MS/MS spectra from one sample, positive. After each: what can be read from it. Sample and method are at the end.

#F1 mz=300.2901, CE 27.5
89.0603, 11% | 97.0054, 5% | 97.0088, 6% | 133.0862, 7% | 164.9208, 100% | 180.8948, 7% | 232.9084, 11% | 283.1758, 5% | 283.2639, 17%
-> Ion formula probably C18H38NO2+. Some main peaks are unassigned, so the spectrum may be mixed. The spectrum may be mixed. Retention time: 34.5 min.

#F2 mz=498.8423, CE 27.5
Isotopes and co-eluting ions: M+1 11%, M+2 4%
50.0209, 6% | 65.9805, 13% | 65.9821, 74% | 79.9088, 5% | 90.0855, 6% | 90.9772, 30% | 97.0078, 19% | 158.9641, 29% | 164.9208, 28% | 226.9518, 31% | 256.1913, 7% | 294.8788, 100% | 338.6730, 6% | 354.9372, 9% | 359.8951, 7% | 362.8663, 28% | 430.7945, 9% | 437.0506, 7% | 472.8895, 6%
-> Reads as inorganic or metal-containing ion. (p = 0.80). Retention time: 34.5 min.

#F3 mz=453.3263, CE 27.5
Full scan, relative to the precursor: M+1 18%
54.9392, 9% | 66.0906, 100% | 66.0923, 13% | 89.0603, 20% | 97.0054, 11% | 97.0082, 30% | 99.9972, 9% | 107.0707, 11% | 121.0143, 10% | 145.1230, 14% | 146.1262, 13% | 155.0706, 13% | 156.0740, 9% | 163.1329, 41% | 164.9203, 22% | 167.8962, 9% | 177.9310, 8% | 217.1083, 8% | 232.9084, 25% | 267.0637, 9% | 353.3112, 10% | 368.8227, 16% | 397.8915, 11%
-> Ion formula C22H46NO8+; adduct and structure open. What was isolated is the M+1 isotope of that ion. Retention time: 34.5 min.

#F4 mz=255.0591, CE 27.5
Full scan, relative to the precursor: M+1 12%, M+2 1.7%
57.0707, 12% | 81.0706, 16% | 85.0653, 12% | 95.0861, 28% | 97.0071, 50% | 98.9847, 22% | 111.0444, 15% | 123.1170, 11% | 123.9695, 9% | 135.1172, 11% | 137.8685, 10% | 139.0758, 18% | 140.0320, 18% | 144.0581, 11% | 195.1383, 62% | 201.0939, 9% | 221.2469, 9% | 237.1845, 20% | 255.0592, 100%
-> Unassigned. Retention time: 34.6 min.

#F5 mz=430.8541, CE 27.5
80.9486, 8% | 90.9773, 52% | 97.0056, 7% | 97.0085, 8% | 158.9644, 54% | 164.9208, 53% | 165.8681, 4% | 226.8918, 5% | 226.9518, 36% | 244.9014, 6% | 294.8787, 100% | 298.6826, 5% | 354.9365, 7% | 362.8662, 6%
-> Reads as inorganic or metal-containing ion. (p = 0.80) The spectrum may be mixed. Retention time: 34.6 min.

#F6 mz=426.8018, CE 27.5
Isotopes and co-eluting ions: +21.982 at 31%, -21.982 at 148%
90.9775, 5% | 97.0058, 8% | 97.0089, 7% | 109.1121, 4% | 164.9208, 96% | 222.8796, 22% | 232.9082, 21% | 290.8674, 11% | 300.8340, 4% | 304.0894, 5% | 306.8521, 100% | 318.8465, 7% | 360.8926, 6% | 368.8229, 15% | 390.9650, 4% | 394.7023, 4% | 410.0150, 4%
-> Reads as inorganic or metal-containing ion. (p = 0.80). Retention time: 34.6 min.

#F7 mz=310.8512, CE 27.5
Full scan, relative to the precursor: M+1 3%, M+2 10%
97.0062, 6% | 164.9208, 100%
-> Reads as inorganic or metal-containing ion. A better scan would help confirm this. (p = 0.78). Retention time: 34.6 min.

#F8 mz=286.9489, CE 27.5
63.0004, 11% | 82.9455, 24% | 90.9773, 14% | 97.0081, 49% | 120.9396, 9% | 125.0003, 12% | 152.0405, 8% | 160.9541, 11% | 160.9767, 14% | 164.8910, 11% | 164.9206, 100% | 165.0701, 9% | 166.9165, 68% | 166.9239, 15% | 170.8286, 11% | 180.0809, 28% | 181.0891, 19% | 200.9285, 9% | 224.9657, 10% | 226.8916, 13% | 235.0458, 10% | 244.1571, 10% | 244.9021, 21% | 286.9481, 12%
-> Reads as inorganic or metal-containing ion. (p = 0.80) The spectrum may be mixed. Retention time: 34.6 min.

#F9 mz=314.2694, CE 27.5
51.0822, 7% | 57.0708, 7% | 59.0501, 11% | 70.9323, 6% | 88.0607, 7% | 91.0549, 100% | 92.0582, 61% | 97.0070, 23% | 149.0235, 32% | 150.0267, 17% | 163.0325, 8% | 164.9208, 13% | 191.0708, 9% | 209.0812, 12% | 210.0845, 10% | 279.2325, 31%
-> Tentatively the lipid FA 18:2;O (C18H32O3, [M+NH4]+). The spectrum may be mixed. Retention time: 34.6 min.

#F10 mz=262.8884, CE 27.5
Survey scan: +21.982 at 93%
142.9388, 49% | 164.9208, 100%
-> Reads as inorganic or metal-containing ion. (p = 0.80). Retention time: 34.6 min.

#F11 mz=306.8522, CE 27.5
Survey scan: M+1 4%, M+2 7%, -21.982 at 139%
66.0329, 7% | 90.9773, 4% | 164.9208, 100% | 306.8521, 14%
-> Reads as inorganic or metal-containing ion. (p = 0.80). Retention time: 34.6 min.

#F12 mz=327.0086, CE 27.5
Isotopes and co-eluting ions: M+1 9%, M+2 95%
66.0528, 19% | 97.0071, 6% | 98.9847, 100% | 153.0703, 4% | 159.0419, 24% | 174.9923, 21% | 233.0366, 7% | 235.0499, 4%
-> Ion formula probably C9H19Cl3O4P+. Retention time: 34.6 min.

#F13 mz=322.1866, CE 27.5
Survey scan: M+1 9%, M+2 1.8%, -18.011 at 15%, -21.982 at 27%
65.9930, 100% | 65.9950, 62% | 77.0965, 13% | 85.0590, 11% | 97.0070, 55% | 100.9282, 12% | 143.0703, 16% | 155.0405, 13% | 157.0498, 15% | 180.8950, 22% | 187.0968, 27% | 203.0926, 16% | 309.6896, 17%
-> Small ions: 143.0703 C7H11O3+. Retention time: 34.6 min.

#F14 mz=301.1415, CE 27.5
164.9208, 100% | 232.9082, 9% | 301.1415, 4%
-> Ion formula C16H22NaO4+; adduct and structure open. Another ion of the same compound would help confirm this. Some main peaks are unassigned, so the spectrum may be mixed. The spectrum may be mixed. Retention time: 34.6 min.

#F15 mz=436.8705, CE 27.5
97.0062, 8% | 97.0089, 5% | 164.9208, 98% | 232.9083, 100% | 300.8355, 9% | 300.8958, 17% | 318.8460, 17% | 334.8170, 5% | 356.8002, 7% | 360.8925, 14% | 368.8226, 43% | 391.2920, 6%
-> Reads as inorganic or metal-containing ion. (p = 0.80) The spectrum may be mixed. Retention time: 34.7 min.

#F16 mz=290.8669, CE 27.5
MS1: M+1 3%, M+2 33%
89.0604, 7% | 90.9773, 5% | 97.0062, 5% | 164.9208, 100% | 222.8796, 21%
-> Reads as inorganic or metal-containing ion. (p = 0.80). Retention time: 34.7 min.

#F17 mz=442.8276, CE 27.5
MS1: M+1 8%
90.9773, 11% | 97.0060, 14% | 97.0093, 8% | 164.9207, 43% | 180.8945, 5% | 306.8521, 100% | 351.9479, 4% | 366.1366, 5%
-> Reads as inorganic or metal-containing ion. (p = 0.80). Retention time: 34.7 min.

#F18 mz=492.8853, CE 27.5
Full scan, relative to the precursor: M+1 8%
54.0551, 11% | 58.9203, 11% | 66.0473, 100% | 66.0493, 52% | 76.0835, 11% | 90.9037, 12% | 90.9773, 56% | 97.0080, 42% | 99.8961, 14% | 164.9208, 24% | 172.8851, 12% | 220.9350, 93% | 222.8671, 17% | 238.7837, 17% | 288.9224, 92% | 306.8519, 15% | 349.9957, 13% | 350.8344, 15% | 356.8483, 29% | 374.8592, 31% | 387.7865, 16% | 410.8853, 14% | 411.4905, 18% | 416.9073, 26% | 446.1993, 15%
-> Reads as inorganic or metal-containing ion. (p = 0.80). Retention time: 34.7 min.

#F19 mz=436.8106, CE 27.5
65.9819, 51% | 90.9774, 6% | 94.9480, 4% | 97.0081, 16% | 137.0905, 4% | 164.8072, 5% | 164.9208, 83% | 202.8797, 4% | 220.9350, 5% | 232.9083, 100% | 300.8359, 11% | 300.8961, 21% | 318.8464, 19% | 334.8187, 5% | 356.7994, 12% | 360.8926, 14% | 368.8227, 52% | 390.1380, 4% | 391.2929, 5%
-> Reads as inorganic or metal-containing ion. (p = 0.80) The spectrum may be mixed. Retention time: 34.7 min.

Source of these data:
Organism or sample type: Homo sapiens
Acquired on: Thermo Q Exactive Orbitrap
Study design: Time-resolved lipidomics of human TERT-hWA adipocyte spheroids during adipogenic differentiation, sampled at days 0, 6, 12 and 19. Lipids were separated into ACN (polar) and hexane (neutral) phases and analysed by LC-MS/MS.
This injection: strain: TERT-hWA; material: Adipocyte spheroids; extract: ACN phase; time: day 6; method: ACN phase; reversed phase C18; positive mode; treatment: adipogenic differentiation cocktail
Project: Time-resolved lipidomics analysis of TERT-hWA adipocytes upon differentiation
